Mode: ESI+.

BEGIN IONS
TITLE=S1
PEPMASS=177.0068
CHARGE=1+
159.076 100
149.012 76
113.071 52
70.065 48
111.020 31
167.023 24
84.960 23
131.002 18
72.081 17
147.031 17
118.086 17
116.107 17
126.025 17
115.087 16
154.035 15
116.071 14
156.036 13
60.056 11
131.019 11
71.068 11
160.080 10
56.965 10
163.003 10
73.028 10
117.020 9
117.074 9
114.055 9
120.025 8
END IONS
Reads as metal adduct ion. Retention 0.3 min.

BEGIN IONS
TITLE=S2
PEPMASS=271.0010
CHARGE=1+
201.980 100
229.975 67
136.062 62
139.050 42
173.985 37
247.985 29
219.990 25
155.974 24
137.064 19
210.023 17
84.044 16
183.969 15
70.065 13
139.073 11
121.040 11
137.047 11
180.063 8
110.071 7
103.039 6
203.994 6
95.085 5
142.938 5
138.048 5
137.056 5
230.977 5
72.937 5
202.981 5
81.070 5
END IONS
By mass alone: 70.065 C4H8N+. No confident formula. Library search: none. Retention 0.4 min.

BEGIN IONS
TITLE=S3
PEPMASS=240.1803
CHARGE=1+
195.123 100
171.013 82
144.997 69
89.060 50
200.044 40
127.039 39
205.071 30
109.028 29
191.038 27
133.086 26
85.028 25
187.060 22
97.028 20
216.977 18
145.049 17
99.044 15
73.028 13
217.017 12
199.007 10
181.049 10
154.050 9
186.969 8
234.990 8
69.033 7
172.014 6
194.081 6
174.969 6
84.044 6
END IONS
Ion C10H26NO5+, likely [M+NH4]+ of C10H22O5; structure open. Retention 0.4 min.

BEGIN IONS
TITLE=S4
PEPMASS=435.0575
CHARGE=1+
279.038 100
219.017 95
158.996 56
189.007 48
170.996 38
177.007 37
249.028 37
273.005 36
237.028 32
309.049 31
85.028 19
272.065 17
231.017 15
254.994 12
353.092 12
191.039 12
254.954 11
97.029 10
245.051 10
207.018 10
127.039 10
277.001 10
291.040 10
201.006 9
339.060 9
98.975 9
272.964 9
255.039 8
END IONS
Reads as metal adduct ion. Retention 0.3 min.

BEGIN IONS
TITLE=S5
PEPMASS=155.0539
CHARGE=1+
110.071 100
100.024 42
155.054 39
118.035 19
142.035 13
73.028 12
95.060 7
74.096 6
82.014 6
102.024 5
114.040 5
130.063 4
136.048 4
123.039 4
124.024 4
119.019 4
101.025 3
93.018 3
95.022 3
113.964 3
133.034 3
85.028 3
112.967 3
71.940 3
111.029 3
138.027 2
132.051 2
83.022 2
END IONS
Ion C3H8N4NaO2+, likely [M+Na]+ of C3H8N4O2; structure open. Much of the strong signal is not assigned to this ion. Retention 0.3 min.

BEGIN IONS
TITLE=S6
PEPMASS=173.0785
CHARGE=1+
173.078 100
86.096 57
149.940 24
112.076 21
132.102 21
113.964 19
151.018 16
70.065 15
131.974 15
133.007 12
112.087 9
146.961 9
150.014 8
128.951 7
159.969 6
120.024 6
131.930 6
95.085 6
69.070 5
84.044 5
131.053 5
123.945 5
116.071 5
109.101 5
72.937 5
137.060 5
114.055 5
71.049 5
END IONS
By mass alone: 116.071 C5H10NO2+, 114.055 C5H8NO2+, 112.087 C5H10N3+, 70.065 C4H8N+. Often a marker: 70.065 (proline immonium); isomers are possible. No confident formula. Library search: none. Retention 0.4 min.

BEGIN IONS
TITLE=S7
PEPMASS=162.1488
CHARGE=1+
162.149 100 C8H20NO2+ precursor
144.138 11 C8H18NO+ (loss of H2O)
70.065 9 C4H8N+ (loss of C4H12O2)
72.081 8 C4H10N+ (loss of C4H10O2)
88.076 8 C4H10NO+ (loss of C4H10O)
103.039 5
116.107 4 C6H14NO+ (loss of C2H6O)
106.086 4 C4H12NO2+ (loss of C4H8)
102.091 4 C5H12NO+ (loss of C3H8O)
105.033 4
60.081 3 C3H10N+
130.050 3
84.044 2
85.028 2
117.054 2
131.049 2
112.087 2
102.055 2
69.034 2 C4H5O+ (loss of C4H15NO)
119.018 2
84.960 1
116.071 1
98.060 1
99.044 1
118.123 1 C6H16NO+ (loss of C2H4O)
90.055 1 C3H8NO2+ (loss of C5H12)
120.065 1
111.023 1
END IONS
Ion C8H20NO2+, likely [M+H]+ of C8H19NO2; structure open. Class: Organonitrogen compounds. Retention 0.3 min.
Ranked candidates for C8H19NO2 [M+H]+: 2-[butyl(2-hydroxyethyl)amino]ethanol, CCCCN(CCO)CCO (43%) | something else (57%)

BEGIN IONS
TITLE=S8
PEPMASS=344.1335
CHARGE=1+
326.123 100 C15H20NO7+ (loss of H2O)
308.112 51 C15H18NO6+ (loss of 2 H2O)
280.118 40 C14H18NO5+ (loss of CH2O2 + H2O)
165.054 27 C9H9O3+
182.081 27 C9H12NO3+
163.075 23 C10H11O2+
136.076 21 C8H10NO+
148.076 20 C9H10NO+
105.033 19 C7H5O+
194.081 13 C10H12NO3+
327.127 9
127.039 9 C6H7O3+
97.028 9 C5H5O2+
123.044 7 C7H7O2+
144.066 7 C6H10NO3+
147.044 6 C9H7O2+
70.065 5 C4H8N+
85.028 5 C4H5O2+
107.049 5 C7H7O+
262.107 5 C14H16NO4+ (loss of CH6O4)
309.114 5
298.128 5 C14H20NO6+ (loss of CH2O2)
69.034 5 C4H5O+
84.044 5 C4H6NO+
344.135 4 C15H22NO8+ precursor
260.092 4 C14H14NO4+ (loss of CH8O4)
161.068 4
143.057 4
END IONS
[M+H]+ of C15H21NO8; probably N-Fructosyl tyrosine, O=C(O)C(Cc1ccc(O)cc1)NCC1(O)OC(CO)C(O)C1O or a near isomer. Class: Carboxylic acids and derivatives. Retention 0.4 min.
Ranked candidates for C15H21NO8 [M+H]+: N-(1-deoxy-fructopyranos-1-yl)-tyrosine betaine, O=C(O)C(Cc1ccc(O)cc1)NCC1(O)OCC(O)C(O)C1O (18%) | N-Fructosyl tyrosine, O=C(O)C(Cc1ccc(O)cc1)NCC1(O)OC(CO)C(O)C1O (17%) | O=C(O)C(Cc1ccc(O)cc1)NCC(=O)C(O)C(O)C(O)CO (3%) | something else (62%)

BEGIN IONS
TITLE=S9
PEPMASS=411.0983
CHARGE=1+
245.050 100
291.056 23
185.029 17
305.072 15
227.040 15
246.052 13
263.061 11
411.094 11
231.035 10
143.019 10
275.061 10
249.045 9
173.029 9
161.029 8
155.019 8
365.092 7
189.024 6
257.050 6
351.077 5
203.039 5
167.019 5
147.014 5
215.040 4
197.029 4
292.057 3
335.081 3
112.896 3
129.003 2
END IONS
Mass differences fit C6H12O6 to 231.035. Formula candidates: C19H20N2NaO5S+ 0.10; C15H24ClN2O7S+ 0.08. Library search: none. Retention 0.3 min.

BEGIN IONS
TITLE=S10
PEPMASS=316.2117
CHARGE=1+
316.211 100 C16H30NO5+ precursor
216.123 69 C10H18NO4+
176.092 17 C7H14NO4+
159.065 13 C7H11O4+
149.060 4 C9H9O2+
217.126 4
85.065 4 C5H9O+
150.063 3
102.091 3 C5H12NO+
115.039 3 C5H7O3+
123.117 3 C9H15+
84.081 3
214.962 3
99.044 2
57.070 2
144.065 2
203.053 2
260.149 1
END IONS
[M+H]+ of C16H29NO5; best candidate, uncertain: COC(=O)CCC(=O)OCCN1C(C)(C)CC(O)CC1(C)C. Retention 0.3 min.
Ranked candidates for C16H29NO5 [M+H]+: COC(=O)CCC(=O)OCCN1C(C)(C)CC(O)CC1(C)C (64%) | C=C(CC(=O)OC)OOCCN1C(C)(C)CC(O)CC1(C)C (6%) | COC(=O)CCC(=O)OCCN1C(C)(C)CCC(O)C1(C)C (3%) | something else (27%)

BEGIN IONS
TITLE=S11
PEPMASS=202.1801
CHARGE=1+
202.180 100 C11H24NO2+ precursor
102.091 29 C5H12NO+
62.060 11 C2H8NO+
161.002 7
179.013 6
148.018 4
130.008 2
133.007 2
86.096 2 C5H12N+
85.065 2 C5H9O+
123.117 2 C9H15+ (loss of C2H9NO2)
151.018 1
132.969 1
146.118 1 C7H16NO2+ (loss of C4H8)
178.975 1
84.044 1 C4H6NO+
114.055 1
103.094 1
197.023 1
150.979 1
160.964 1
125.096 1
81.070 1
156.065 1
116.974 1
57.070 1
128.071 1
83.085 1
END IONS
[M+H]+ of C11H23NO2; a weak lead is 4-Hydroxy-1-(2-hydroxyethyl)-2,2,6,6-tetramethylpiperidine, CC1(C)CC(O)CC(C)(C)N1CCO or something close to it. Retention 0.4 min.
Ranked candidates for C11H23NO2 [M+H]+: 4-Hydroxy-1-(2-hydroxyethyl)-2,2,6,6-tetramethylpiperidine, CC1(C)CC(O)CC(C)(C)N1CCO (37%) | 1-hydroxy-2,2,6-trimethyl-6-propylpiperidin-4-ol, CCCC1(C)CC(O)CC(C)(C)N1O (6%) | 1-(2-hydroxyethyl)-2,2,5,5-tetramethylpiperidin-4-ol, CC1(C)CN(CCO)C(C)(C)CC1O (5%) | something else (52%)

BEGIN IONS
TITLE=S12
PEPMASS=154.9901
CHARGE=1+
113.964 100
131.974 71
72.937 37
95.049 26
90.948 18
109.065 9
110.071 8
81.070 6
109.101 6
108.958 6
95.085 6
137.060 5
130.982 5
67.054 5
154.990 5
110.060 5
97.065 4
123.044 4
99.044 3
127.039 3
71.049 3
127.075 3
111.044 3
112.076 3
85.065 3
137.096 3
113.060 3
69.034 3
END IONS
Likely iron adduct ion: FeC4H7N2O+. Retention 0.4 min.

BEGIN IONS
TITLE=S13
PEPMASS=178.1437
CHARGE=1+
178.143 100 C8H20NO3+ precursor
130.123 34 C7H16NO+ (loss of CH4O2)
147.044 28
119.049 15
161.060 11
97.065 10 C6H9O+ (loss of C2H11NO2)
73.028 8 C3H5O2+
141.091 7
58.065 5 C3H8N+
55.018 5 C3H3O+
122.081 5 C4H12NO3+ (loss of C4H8)
74.060 4 C3H8NO+
133.065 4
142.094 3
91.054 3 C7H7+ (loss of CH13NO3)
105.070 3
137.060 3
155.974 3
56.050 3 C3H6N+
98.068 3
153.050 2
151.075 2
88.022 2
105.033 2
133.101 2
131.126 2
89.060 2 C4H9O2+ (loss of C4H11NO)
81.070 2 C6H9+ (loss of C2H11NO3)
END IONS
Ion formula probably C8H20NO3+. Retention 0.5 min.
Ranked candidates for C8H19NO3 [M+H]+: N,N-bis(2-hydroxyethyl)butan-1-amine oxide, CCCC[N+]([O-])(CCO)CCO (in silico) (11%) | something else (89%)

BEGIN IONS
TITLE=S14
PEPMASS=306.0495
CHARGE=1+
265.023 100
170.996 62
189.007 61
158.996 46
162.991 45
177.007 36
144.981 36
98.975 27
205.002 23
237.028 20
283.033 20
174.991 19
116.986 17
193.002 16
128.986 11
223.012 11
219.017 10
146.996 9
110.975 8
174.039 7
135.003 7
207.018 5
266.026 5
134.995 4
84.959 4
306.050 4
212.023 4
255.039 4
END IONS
Reads as metal adduct ion. Retention 0.3 min.

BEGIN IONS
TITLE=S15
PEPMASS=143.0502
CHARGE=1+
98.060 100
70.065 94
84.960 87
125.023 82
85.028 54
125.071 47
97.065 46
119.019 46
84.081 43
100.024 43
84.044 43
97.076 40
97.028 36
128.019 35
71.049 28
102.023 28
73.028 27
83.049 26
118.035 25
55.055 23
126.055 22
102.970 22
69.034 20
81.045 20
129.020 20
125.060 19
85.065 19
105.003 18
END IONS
By mass alone: 97.076 C5H9N2+, 81.045 C4H5N2+, 70.065 C4H8N+. Often a marker: 70.065 (proline immonium); isomers are possible. No confident formula. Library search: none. Retention 0.3 min.

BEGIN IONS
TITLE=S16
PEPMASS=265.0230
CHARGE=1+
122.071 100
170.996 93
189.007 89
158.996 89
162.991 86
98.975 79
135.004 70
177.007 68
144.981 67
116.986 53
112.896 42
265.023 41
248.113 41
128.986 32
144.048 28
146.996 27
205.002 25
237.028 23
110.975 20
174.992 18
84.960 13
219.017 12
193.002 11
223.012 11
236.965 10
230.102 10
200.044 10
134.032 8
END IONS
Likely calcium adduct ion: CaC7H13O8+. Retention 0.3 min.

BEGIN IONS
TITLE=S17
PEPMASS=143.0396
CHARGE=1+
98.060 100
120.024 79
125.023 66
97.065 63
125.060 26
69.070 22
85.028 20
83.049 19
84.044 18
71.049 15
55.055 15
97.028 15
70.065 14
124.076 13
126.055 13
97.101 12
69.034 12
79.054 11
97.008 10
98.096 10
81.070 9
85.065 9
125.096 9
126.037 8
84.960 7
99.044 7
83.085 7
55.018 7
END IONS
By mass alone: 98.060 C5H8NO+, 97.065 C6H9O+, 84.044 C4H6NO+, 83.049 C5H7O+, 81.070 C6H9+, 79.054 C6H7+, 71.049 C4H7O+, 70.065 C4H8N+, 69.070 C5H9+, 69.034 C4H5O+. Often a marker: 84.044 (glutamate or glutamine fragment); isomers are possible. No confident formula. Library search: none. Retention 0.5 min.

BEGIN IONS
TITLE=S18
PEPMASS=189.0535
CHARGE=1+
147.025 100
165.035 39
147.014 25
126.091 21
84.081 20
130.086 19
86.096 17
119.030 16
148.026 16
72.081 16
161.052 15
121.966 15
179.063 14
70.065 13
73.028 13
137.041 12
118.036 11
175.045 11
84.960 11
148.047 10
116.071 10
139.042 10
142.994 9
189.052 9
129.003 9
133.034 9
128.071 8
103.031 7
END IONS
By mass alone: 128.071 C6H10NO2+, 126.091 C7H12NO+, 116.071 C5H10NO2+, 84.081 C5H10N+, 73.028 C3H5O2+, 72.081 C4H10N+, 70.065 C4H8N+. Often a marker: 84.081 (lysine or pipecolate immonium); isomers are possible. No confident formula. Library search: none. Retention 0.3 min.

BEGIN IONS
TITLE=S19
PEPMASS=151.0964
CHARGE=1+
89.060 100 C4H9O2+ (loss of C2H6O2)
91.054 29
128.019 9
123.080 8
132.102 8
151.096 5 C6H15O4+ precursor
107.070 4 C4H11O3+ (loss of C2H4O)
105.070 4
58.065 4
92.057 4
95.085 4
90.063 3
100.024 3
109.065 3
88.076 3
106.037 3
97.023 3
88.004 2
97.009 2
108.038 2
133.086 2
146.030 2
123.044 2
133.065 2
END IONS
[M+H]+ of C6H14O4; best candidate, uncertain: Triethylene glycol, OCCOCCOCCO. Retention 0.5 min.
Ranked candidates for C6H14O4 [M+H]+: Triethylene glycol, OCCOCCOCCO (52%) | something else (48%)

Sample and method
Source given for the study: built environment
MS platform: Q Exactive
Sample: setting: office building; method: C18 positive ESI Q Exactive Plus; surface location: fridge handle; material: metal surface swab; extract: 50% ethanol
Study: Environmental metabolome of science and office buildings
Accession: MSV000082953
